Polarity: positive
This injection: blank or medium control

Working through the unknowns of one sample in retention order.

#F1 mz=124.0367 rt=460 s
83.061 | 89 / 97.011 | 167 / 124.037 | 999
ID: Ion formula probably C4H7NNaO2+. This scan alone may not settle the call.

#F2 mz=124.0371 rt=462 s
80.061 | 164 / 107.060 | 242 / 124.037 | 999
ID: Ion formula probably C4H7NNaO2+. This scan alone may not settle the call.

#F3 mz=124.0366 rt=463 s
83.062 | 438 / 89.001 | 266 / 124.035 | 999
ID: Ion formula probably C4H7NNaO2+. This scan alone may not settle the call.

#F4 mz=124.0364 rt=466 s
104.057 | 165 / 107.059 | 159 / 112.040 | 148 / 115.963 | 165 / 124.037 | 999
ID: Ion formula probably C4H7NNaO2+. This scan alone may not settle the call.

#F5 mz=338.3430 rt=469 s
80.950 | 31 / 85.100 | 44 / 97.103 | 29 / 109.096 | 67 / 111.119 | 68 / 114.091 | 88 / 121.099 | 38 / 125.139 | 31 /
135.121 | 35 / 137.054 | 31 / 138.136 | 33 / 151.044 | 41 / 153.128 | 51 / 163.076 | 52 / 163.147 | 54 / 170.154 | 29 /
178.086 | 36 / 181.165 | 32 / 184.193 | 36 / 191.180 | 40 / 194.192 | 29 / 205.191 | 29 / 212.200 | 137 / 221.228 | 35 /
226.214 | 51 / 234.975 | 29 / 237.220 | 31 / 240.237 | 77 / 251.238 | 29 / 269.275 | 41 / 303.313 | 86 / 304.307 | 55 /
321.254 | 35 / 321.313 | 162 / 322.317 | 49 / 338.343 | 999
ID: Probably FA 22:1 amide, C22H43NO, as [M+H]+.

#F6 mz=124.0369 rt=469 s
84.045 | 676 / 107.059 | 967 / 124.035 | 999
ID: Ion formula probably C4H7NNaO2+.

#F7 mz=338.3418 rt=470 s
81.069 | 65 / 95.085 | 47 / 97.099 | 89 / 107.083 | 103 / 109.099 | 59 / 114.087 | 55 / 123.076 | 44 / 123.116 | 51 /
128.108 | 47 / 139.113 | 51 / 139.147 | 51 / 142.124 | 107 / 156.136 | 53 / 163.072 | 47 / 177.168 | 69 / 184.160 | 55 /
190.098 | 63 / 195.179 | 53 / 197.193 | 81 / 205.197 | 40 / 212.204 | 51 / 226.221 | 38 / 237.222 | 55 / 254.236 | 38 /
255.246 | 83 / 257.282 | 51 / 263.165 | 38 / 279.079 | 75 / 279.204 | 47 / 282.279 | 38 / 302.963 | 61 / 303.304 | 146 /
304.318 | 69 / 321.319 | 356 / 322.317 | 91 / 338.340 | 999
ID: Ion formula C22H44NO+; adduct and structure open.

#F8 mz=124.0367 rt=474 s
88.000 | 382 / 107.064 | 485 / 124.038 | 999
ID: Ion formula probably C4H7NNaO2+. This scan alone may not settle the call.

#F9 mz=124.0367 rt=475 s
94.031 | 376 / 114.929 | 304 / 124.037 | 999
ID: Ion formula probably C4H7NNaO2+. This scan alone may not settle the call.

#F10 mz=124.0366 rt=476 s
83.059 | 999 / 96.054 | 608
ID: Ion formula probably C4H7NNaO2+. This scan alone may not settle the call.

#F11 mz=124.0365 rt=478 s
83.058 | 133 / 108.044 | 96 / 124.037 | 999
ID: Ion formula probably C4H7NNaO2+. This scan alone may not settle the call.

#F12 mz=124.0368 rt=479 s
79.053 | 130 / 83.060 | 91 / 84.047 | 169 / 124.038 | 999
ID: Ion formula probably C4H7NNaO2+. This scan alone may not settle the call.

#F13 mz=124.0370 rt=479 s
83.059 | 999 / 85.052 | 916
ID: Ion formula probably C4H7NNaO2+. This scan alone may not settle the call.

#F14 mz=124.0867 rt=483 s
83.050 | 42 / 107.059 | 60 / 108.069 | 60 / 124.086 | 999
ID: Ion formula C6H10N3+; adduct and structure open. This scan alone may not settle the call.

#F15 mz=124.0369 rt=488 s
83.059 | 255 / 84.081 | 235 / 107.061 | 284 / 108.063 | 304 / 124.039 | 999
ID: Ion formula probably C4H7NNaO2+. This scan alone may not settle the call.
